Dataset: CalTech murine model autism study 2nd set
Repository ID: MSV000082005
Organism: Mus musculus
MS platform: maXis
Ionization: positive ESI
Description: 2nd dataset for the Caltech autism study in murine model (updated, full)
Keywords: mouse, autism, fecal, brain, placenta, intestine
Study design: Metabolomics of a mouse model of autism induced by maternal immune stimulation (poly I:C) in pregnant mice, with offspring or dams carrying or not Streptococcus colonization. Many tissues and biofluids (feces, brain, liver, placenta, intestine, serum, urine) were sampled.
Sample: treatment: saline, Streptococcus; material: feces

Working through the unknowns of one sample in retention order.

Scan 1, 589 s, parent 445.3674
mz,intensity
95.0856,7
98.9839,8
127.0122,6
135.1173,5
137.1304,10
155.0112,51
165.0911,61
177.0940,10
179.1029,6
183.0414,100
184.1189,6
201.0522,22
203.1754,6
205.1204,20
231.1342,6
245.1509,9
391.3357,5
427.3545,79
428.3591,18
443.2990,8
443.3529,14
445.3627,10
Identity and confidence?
The ion is C29H49O3+. This scan alone may not settle the call.

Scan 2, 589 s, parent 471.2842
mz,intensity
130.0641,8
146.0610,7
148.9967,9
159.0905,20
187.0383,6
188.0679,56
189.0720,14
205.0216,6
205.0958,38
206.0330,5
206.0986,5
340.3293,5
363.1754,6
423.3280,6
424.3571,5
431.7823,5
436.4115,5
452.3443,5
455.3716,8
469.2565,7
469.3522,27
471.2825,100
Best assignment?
Fragment formulas: 205.0958 C11H13N2O2+, 159.0905 C10H11N2+. Ion formula probably C27H39N2O5+. Likely class: Carboxylic acids and derivatives.

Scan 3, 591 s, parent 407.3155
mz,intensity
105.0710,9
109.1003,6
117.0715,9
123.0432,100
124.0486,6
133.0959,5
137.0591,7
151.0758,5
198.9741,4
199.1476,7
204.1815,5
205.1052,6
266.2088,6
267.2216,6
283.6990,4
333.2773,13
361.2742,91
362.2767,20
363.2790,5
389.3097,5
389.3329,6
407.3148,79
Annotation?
Neutral losses: C2H6O to 361.2742. Ion formula probably C25H43O4+. This scan alone may not settle the call.

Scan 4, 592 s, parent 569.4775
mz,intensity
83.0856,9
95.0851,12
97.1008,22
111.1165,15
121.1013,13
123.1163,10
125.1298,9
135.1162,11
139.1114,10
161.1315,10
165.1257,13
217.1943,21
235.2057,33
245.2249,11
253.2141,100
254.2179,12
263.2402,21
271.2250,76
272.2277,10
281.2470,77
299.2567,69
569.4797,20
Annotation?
Peaks explained: 299.2567 C18H35O3+, 281.2470 C18H33O2+, 271.2250 C16H31O3+, 253.2141 C16H29O2+, 235.2057 C16H27O+, 97.1008 C7H13+. Ion formula probably C34H65O6+.

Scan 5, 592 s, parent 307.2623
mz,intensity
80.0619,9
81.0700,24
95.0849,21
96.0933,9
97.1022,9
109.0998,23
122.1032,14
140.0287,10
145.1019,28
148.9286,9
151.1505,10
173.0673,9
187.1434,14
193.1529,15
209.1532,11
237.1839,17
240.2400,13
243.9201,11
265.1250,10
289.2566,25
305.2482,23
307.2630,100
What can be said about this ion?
Peaks explained: 95.0849 C7H11+, 81.0700 C6H9+. The ion is C20H35O2+.

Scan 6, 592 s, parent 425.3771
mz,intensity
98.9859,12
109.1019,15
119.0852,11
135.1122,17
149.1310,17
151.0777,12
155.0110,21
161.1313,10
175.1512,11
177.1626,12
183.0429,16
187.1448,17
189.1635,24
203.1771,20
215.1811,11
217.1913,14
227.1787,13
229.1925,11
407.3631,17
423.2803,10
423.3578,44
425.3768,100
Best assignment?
Fragment formulas: 189.1635 C14H21+, 149.1310 C11H17+. The ion is C30H49O+.

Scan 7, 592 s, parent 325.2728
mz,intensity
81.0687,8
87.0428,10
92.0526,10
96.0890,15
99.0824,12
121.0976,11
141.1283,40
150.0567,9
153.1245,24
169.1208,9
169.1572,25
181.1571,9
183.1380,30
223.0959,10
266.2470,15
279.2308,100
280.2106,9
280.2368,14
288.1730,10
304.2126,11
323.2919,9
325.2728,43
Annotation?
Neutral losses: C2H6O to 279.2308. Main product ions: 279.2308 C18H31O2+, 183.1380 C11H19O2+, 181.1571 C12H21O+, 169.1572 C11H21O+, 169.1208 C10H17O2+, 87.0428 C4H7O2+. Ion formula probably C20H37O3+.

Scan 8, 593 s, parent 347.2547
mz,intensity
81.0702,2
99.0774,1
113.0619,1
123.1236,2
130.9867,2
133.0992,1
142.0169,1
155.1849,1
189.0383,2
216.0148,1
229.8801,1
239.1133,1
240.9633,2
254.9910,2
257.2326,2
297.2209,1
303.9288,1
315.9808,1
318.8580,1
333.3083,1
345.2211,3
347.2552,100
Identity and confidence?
The ion is C20H36NaO3+. Another ion of the same compound would help confirm this.

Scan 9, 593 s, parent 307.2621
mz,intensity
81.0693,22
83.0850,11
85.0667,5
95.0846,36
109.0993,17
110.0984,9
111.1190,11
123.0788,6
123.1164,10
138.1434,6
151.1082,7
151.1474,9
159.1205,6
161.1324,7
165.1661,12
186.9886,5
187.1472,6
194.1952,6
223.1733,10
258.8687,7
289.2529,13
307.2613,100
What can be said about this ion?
Fragment formulas: 289.2529 C20H33O+, 95.0846 C7H11+, 81.0693 C6H9+. The ion is C20H35O2+.

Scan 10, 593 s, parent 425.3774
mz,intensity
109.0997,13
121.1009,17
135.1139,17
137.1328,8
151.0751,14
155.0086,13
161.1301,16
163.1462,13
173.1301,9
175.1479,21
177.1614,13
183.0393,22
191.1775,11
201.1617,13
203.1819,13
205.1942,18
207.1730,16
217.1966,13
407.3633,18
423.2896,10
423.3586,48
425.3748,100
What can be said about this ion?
Fragment formulas: 207.1730 C14H23O+, 205.1942 C15H25+, 175.1479 C13H19+, 121.1009 C9H13+. The ion is C30H49O+.

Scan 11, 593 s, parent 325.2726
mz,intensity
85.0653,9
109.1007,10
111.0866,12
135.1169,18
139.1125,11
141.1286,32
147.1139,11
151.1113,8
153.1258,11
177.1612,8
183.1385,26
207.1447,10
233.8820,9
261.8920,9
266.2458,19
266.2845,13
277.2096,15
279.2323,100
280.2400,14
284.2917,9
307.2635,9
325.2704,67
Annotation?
Low-mass fragments fit 135.1169 C10H15+, 109.1007 C8H13+, 85.0653 C5H9O+.

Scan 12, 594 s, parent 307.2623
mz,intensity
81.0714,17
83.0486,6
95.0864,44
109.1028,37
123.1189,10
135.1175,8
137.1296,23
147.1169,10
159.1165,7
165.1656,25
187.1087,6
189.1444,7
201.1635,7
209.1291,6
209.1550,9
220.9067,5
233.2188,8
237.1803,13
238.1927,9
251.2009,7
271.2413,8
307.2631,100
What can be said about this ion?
Neutral losses: 2 H2O to 271.2413. Fragments: 271.2413 C20H31+, 159.1165 C12H15+, 147.1169 C11H15+, 83.0486 C5H7O+. The ion is C20H35O2+.

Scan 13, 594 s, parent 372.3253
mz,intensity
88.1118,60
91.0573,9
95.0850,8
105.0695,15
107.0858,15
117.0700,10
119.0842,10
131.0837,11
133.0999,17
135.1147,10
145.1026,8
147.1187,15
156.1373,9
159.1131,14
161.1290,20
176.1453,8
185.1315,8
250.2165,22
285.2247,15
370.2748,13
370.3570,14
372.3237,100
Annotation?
Assigned ions: 250.2165 C16H28NO+, 133.0999 C10H13+, 105.0695 C8H9+, 88.1118 C5H14N+. Likely amylamine-C20:5, CCC=CCC=CCC=CCC=CCC=CCCCC(=O)NCCCCC or a close isomer (C25H41NO, [M+H]+).

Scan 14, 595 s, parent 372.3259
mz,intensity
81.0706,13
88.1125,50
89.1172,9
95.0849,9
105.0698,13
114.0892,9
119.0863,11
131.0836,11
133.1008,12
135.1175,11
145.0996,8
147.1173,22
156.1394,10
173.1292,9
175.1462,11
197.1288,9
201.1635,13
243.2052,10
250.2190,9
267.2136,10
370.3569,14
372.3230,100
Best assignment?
Fragments: 201.1635 C15H21+, 88.1125 C5H14N+. [M+H]+ of C25H41NO; a weak lead is amylamine-C20:5, CCC=CCC=CCC=CCC=CCC=CCCCC(=O)NCCCCC or something close to it.

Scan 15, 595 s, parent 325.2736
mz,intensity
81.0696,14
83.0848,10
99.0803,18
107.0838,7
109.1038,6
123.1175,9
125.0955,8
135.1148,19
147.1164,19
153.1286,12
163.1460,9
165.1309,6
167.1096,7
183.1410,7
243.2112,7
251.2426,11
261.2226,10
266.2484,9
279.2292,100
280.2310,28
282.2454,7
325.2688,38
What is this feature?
The ion is C20H37O3+. This scan alone may not settle the call.

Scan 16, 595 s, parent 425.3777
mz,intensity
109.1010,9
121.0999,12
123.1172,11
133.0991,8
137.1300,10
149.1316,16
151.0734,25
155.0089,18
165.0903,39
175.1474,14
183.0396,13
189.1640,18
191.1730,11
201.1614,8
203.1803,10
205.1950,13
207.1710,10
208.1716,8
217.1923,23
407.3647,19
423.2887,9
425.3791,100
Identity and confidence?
Low-mass fragments fit 149.1316 C11H17+, 109.1010 C8H13+.

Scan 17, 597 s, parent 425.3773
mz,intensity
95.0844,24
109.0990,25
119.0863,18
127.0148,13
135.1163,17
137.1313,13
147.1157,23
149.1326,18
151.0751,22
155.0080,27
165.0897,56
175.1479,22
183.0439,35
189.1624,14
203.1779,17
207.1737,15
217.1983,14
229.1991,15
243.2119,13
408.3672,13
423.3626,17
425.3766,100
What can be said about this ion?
Main product ions: 175.1479 C13H19+, 149.1326 C11H17+, 147.1157 C11H15+, 95.0844 C7H11+. Ion formula probably C30H49O+.

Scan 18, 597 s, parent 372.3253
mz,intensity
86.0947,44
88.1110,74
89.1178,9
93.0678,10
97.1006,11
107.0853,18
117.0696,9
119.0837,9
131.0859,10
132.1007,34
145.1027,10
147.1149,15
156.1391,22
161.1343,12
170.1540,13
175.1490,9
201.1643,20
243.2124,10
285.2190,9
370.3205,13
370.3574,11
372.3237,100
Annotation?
Fragments: 107.0853 C8H11+, 88.1110 C5H14N+. The ion is C25H42NO+.

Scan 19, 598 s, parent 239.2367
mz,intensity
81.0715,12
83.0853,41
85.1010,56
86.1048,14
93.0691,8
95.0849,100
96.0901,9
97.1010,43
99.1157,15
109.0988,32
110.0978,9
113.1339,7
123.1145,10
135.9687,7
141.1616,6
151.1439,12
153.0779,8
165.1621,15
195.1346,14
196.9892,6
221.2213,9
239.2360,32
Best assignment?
C16H31O+; most likely C16H32O2 as [M+H-H2O]+. No structure assigned. Likely class: Fatty Acyls. This scan alone may not settle the call.
Chance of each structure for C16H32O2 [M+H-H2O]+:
  0.42 Palmitic acid, CCCCCCCCCCCCCCCC(=O)O
  0.03 2,3-dimethyltetradecanoic acid, CCCCCCCCCCCC(C)C(C)C(=O)O
  0.55 not listed

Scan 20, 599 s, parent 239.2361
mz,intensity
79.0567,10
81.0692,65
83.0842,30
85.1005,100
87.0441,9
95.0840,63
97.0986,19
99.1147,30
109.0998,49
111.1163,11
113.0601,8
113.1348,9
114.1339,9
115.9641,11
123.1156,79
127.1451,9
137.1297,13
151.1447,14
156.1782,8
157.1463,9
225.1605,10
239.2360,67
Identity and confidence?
C16H31O+; most likely C16H32O2 as [M+H-H2O]+. No structure assigned. Likely class: Fatty Acyls. This scan alone may not settle the call.
Chance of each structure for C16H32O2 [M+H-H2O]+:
  0.42 Palmitic acid, CCCCCCCCCCCCCCCC(=O)O
  0.03 2,3-dimethyltetradecanoic acid, CCCCCCCCCCCC(C)C(C)C(=O)O
  0.55 not listed

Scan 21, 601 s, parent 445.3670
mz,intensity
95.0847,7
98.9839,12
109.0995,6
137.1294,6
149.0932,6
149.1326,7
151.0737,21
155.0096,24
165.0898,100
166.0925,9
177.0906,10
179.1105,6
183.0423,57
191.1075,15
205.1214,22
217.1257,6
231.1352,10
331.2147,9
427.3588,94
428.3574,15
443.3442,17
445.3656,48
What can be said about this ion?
Ion formula probably C29H49O3+. This scan alone may not settle the call.

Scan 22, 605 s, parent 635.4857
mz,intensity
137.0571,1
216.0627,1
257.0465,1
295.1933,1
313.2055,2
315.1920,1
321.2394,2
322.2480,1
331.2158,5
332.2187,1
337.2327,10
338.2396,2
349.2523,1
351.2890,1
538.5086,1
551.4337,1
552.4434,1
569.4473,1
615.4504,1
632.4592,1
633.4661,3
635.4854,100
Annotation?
The ion is C36H68NaO7+. Another ion of the same compound would help confirm this.
